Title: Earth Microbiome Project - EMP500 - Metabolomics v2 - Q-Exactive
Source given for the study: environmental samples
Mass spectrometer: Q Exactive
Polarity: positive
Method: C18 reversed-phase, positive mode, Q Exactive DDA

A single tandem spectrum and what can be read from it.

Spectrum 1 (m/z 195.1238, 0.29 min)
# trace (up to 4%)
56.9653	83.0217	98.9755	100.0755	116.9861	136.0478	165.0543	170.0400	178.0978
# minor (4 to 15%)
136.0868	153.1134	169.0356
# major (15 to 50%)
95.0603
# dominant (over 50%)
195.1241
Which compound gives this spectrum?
C9H15N4O+; most likely C9H14N4O as [M+H]+. No structure assigned.
Peak formulas, by exact mass: 195.1241 = C9H15N4O+ precursor; 178.0978 = C9H12N3O+ loss of NH3; 153.1134 = C7H13N4+ loss of C2H2O; 136.0868 = C7H10N3+ loss of C2H5NO; 100.0755 = C5H10NO+ loss of C4H5N3; 95.0603 = C5H7N2+ loss of C4H8N2O
Chance of each structure for C9H14N4O [M+H]+: CNCc1ncc(C)c(NC(C)=O)n1 (in silico) (0.11); other (0.89)
